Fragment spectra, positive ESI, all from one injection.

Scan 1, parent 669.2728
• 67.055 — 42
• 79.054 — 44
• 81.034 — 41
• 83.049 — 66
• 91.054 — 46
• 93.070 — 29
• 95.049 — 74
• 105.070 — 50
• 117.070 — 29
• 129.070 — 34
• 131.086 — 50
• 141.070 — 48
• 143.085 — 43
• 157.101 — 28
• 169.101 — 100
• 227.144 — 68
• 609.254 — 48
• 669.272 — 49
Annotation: Precursor loses C2H4O2 to 609.254. Likely formula C30H46O15 ([M+Na]+, ion C30H46NaO15+). This ion alone may not settle the call. Confidence 0.83. It comes off at 5.0 min.

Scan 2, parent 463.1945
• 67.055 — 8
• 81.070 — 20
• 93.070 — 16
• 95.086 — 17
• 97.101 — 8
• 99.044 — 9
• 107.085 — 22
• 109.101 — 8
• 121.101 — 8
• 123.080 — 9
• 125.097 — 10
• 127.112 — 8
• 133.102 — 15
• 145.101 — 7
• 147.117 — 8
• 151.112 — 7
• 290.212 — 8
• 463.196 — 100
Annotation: Ion formula probably C22H32NaO9+. This ion alone may not settle the call. Confidence 0.67. It comes off at 5.0 min.

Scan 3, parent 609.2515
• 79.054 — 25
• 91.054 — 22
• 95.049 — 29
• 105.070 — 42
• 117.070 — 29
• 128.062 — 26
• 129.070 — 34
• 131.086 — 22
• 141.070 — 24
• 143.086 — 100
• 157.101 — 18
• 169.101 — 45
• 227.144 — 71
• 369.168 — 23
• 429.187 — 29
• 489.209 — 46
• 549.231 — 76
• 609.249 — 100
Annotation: Precursor loses C2H4O2 to 549.231, C6H12O6 to 429.187. Fragment formulas: 549.231 C26H38NaO11+, 227.144 C16H19O+, 143.086 C11H11+. Likely formula C28H42O13 ([M+Na]+, ion C28H42NaO13+). Confidence 0.85. It comes off at 5.0 min.

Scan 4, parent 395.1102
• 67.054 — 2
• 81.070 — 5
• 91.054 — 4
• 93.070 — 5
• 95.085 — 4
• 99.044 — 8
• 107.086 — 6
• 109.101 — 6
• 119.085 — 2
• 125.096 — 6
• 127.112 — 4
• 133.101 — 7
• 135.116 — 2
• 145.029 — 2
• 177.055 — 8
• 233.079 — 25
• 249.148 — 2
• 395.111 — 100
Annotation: Main product ions: 233.079 C11H14NaO4+, 177.055 C10H9O3+, 99.044 C5H7O2+. [M+Na]+ of C20H20O7; probably COc1cc(C(=O)C2(C)OC2(C)C(=O)c2ccc(O)c(OC)c2)ccc1O or a near isomer. Confidence 0.73. It comes off at 5.0 min.
Possible structures for C20H20O7 [M+Na]+ (probability): 0.19 COc1cc(C(=O)C2(C)OC2(C)C(=O)c2ccc(O)c(OC)c2)ccc1O | 0.81 none of these

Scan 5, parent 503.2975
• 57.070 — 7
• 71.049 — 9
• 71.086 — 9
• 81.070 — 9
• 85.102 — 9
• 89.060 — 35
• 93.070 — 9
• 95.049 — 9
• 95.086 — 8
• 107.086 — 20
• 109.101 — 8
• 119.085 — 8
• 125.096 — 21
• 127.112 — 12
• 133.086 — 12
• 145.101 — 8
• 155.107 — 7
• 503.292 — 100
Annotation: By mass alone: 127.112 C8H15O+, 125.096 C8H13O+, 107.086 C8H11+, 95.049 C6H7O+, 89.060 C4H9O2+. Formula candidates: C29H43O7+ (score 0.24, explains 100%); C27H44NaO7+ (score 0.13, explains 100%). It comes off at 5.0 min.

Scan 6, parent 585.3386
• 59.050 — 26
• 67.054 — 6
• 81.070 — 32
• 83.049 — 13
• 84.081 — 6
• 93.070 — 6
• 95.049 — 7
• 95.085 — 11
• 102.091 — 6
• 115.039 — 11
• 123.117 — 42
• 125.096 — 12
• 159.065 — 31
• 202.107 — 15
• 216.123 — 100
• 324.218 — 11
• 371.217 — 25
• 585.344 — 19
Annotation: By mass alone: 159.065 C7H11O4+, 123.117 C9H15+, 83.049 C5H7O+, 81.070 C6H9+, 59.050 C3H7O+. Formula candidates: C29H49N2O10+ (score 0.20, explains 100%). It comes off at 5.0 min.

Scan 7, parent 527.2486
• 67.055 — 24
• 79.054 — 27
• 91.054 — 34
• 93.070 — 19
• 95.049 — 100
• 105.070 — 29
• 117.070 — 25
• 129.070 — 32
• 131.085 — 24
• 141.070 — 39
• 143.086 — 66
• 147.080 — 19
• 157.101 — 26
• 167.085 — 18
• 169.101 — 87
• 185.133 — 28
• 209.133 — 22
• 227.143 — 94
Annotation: Peaks explained: 227.143 C16H19O+, 95.049 C6H7O+. Likely formula C26H38O11 ([M+H]+, ion C26H39O11+). Confidence 0.89. It comes off at 5.0 min.

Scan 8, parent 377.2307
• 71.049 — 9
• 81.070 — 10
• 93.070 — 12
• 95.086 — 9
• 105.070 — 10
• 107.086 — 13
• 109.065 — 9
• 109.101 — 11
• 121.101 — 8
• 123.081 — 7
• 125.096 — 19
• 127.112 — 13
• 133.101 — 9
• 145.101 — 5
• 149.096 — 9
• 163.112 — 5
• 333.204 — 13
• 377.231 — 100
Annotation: Assigned ions: 127.112 C8H15O+, 125.096 C8H13O+, 107.086 C8H11+. Ion formula probably C22H33O5+. Confidence 0.84. It comes off at 5.0 min.

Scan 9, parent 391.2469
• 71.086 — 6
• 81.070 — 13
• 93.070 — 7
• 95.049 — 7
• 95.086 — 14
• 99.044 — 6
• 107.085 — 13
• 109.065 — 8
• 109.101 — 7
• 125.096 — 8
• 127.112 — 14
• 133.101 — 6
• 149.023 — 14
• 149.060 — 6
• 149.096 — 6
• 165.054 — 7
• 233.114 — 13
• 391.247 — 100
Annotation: Main product ions: 149.023 C8H5O3+, 127.112 C8H15O+, 107.085 C8H11+, 95.086 C7H11+. Ion formula probably C23H35O5+. Confidence 0.83. It comes off at 5.0 min.

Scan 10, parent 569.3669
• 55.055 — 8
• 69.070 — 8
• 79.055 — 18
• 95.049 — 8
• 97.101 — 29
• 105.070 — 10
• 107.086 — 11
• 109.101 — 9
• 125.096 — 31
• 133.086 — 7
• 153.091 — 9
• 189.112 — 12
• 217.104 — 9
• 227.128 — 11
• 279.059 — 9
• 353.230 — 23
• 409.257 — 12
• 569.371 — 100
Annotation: Assigned ions: 227.128 C12H19O4+, 189.112 C9H17O4+, 125.096 C8H13O+, 107.086 C8H11+, 97.101 C7H13+, 79.055 C6H7+. Ion formula probably C31H53O9+. Confidence 0.60. It comes off at 5.0 min.

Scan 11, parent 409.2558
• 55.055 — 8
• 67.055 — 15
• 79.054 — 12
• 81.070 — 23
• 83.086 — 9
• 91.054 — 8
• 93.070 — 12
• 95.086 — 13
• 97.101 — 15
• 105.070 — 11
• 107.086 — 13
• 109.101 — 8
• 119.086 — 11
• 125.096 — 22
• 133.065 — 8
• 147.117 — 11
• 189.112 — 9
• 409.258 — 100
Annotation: Ion formula probably C23H37O6+. This ion alone may not settle the call. Confidence 0.63. It comes off at 5.0 min.

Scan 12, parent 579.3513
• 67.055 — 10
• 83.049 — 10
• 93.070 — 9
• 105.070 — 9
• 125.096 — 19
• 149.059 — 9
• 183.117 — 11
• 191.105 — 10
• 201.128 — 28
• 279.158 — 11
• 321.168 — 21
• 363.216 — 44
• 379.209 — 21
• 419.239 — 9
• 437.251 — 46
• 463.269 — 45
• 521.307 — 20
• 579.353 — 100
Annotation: By mass alone: 125.096 C8H13O+, 105.070 C8H9+, 93.070 C7H9+, 83.049 C5H7O+, 67.055 C5H7+. It comes off at 5.0 min.

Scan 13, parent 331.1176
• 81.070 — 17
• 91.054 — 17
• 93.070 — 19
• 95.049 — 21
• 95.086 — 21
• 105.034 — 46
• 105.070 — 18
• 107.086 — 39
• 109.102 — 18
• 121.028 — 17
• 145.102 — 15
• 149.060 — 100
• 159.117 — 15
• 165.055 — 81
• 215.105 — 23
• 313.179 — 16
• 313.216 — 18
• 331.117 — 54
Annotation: Main product ions: 165.055 C9H9O3+, 149.060 C9H9O2+, 107.086 C8H11+, 105.034 C7H5O+. Ion formula probably C18H19O6+. Confidence 0.61. It comes off at 5.0 min.
Possible structures for C18H18O6 [M+H]+ (probability): 0.14 (4-methoxycarbonylphenyl)methyl 3,4-dimethoxybenzoate, COC(=O)c1ccc(COC(=O)c2ccc(OC)c(OC)c2)cc1 | 0.86 none of these

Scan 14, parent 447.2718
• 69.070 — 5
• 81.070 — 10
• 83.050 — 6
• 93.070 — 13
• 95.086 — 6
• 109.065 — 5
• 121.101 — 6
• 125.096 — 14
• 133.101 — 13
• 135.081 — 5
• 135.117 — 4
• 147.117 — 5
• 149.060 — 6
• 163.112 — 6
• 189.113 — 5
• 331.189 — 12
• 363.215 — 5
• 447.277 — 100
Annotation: By mass alone: 133.101 C10H13+, 121.101 C9H13+, 93.070 C7H9+, 83.050 C5H7O+, 81.070 C6H9+. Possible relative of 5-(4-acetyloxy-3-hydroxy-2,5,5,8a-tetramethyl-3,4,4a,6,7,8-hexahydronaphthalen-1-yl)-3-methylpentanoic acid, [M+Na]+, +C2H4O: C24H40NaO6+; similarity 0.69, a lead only. It comes off at 5.0 min.

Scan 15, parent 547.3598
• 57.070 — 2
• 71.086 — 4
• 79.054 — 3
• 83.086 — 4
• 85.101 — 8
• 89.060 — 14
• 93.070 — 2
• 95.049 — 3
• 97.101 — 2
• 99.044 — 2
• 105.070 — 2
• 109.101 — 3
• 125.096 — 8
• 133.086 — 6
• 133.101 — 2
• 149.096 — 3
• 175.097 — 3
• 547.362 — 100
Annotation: Ion formula probably C30H52NaO7+. The call may need more than this one scan. Confidence 0.54. It comes off at 5.0 min.

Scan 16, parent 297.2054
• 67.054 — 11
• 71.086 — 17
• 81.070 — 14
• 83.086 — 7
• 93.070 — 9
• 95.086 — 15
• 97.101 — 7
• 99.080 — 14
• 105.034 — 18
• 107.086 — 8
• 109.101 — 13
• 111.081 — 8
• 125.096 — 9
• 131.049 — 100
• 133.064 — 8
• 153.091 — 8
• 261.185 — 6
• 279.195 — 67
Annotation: Precursor loses H2O to 279.195. Main product ions: 279.195 C17H27O3+, 131.049 C9H7O+, 105.034 C7H5O+, 71.086 C5H11+. Ion formula probably C17H29O4+. Confidence 0.81. It comes off at 5.0 min.

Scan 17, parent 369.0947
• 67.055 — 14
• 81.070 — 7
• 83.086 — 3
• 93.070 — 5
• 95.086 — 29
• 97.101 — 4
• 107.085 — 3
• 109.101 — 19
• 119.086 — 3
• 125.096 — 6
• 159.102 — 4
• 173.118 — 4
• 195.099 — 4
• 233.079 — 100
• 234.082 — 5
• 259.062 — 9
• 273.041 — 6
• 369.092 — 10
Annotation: Fragment formulas: 233.079 C11H14NaO4+, 109.101 C8H13+, 95.086 C7H11+, 67.055 C5H7+. Ion formula probably C18H18NaO7+. Confidence 0.66. It comes off at 5.1 min.

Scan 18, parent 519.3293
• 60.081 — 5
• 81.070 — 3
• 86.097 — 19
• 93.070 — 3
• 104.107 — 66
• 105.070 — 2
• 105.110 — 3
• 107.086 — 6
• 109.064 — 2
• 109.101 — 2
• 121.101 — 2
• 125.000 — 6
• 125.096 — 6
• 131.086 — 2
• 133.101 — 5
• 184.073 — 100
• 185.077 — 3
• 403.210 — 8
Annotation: By mass alone: 125.096 C8H13O+, 107.086 C8H11+, 104.107 C5H14NO+, 86.097 C5H12N+, 60.081 C3H10N+. It comes off at 5.1 min.

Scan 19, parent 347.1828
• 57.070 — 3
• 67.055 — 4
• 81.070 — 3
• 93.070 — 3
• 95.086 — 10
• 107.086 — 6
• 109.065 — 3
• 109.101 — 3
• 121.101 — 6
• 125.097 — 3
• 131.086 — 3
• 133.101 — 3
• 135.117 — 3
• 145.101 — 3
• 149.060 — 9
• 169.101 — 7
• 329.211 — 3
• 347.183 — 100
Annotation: Tentatively the lipid FA 18:4;O3 (C18H28O5, [M+Na]+). This ion alone may not settle the call. Confidence 0.53. It comes off at 5.1 min.

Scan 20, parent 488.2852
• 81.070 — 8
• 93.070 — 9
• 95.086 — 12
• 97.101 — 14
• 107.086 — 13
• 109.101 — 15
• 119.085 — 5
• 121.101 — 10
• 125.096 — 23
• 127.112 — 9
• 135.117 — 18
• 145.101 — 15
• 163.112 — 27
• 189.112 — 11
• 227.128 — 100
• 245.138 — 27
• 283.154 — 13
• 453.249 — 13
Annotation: Precursor loses H2O + NH3 to 453.249. Ion formula probably C24H42NO9+. This ion alone may not settle the call. Confidence 0.61. It comes off at 5.1 min.

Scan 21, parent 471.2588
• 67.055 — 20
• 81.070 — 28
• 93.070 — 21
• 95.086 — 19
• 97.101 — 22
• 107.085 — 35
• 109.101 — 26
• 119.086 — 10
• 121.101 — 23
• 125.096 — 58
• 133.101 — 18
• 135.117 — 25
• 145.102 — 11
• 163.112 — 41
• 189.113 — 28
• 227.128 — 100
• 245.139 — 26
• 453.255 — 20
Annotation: Assigned ions: 227.128 C12H19O4+, 189.113 C9H17O4+, 163.112 C11H15O+, 125.096 C8H13O+, 107.085 C8H11+, 81.070 C6H9+. Likely formula C24H38O9 ([M+H]+, ion C24H39O9+). Confidence 0.82. It comes off at 5.1 min.

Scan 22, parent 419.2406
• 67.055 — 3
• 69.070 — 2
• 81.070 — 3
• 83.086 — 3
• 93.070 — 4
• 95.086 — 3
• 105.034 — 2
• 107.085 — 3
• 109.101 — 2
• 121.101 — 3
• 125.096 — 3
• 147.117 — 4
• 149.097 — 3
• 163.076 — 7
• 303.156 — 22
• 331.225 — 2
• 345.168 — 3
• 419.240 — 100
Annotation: Peaks explained: 345.168 C18H26NaO5+, 303.156 C16H24NaO4+, 163.076 C10H11O2+, 147.117 C11H15+, 95.086 C7H11+, 93.070 C7H9+. Ion formula probably C22H36NaO6+. Confidence 0.59. It comes off at 5.1 min.

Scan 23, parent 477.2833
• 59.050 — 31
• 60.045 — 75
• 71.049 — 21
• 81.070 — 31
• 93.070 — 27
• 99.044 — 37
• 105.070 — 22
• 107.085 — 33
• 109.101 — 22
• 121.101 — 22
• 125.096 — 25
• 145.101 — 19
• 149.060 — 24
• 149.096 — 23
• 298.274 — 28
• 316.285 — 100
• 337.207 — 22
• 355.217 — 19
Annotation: By mass alone: 107.085 C8H11+, 99.044 C5H7O2+, 81.070 C6H9+, 60.045 C2H6NO+, 59.050 C3H7O+. It comes off at 5.1 min.

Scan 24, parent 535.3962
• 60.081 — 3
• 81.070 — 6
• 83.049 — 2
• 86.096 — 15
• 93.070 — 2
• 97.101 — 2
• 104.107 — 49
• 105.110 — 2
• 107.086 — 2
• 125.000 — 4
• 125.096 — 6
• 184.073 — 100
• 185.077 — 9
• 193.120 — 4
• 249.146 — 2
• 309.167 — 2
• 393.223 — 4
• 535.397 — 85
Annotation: By mass alone: 125.096 C8H13O+, 104.107 C5H14NO+, 86.096 C5H12N+, 81.070 C6H9+. It comes off at 5.1 min.

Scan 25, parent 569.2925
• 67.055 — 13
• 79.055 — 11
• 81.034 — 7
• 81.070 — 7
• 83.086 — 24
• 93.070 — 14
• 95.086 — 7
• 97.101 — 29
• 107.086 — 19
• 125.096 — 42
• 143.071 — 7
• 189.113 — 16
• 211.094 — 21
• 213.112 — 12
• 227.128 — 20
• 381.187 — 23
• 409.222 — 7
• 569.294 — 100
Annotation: Peaks explained: 125.096 C8H13O+, 97.101 C7H13+, 83.086 C6H11+. Ion formula probably C27H46NaO11+. Confidence 0.57. It comes off at 5.1 min.

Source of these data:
MS platform: Q Exactive
Method: C18 RP-UHPLC Q Exactive positive
Run type: blank
Title: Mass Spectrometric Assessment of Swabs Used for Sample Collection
